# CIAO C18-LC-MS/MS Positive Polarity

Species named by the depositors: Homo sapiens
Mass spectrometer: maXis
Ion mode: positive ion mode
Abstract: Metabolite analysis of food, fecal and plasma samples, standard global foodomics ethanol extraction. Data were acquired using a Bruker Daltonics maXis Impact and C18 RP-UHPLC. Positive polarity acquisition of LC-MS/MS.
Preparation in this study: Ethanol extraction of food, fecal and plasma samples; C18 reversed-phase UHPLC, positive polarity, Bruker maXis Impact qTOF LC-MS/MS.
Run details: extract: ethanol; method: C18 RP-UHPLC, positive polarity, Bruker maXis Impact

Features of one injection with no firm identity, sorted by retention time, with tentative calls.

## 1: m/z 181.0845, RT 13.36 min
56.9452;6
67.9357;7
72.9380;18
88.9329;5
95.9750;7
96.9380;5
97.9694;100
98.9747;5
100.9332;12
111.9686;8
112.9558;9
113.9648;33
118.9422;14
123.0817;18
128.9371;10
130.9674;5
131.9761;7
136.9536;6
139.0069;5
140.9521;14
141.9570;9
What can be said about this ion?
Reads as inorganic or metal-containing ion.

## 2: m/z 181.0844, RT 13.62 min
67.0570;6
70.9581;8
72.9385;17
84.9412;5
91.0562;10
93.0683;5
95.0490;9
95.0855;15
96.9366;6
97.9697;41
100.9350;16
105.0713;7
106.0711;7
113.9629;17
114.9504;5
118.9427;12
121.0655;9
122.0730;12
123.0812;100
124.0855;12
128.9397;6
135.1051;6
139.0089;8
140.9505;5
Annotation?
Reads as inorganic or metal-containing ion. A better scan would help confirm this.

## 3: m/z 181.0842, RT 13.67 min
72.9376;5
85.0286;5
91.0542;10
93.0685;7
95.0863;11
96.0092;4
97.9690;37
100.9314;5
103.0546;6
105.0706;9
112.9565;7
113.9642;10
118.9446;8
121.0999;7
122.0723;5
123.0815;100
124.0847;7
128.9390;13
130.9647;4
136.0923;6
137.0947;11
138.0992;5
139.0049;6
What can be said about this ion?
Reads as inorganic or metal-containing ion. A better scan would help confirm this.
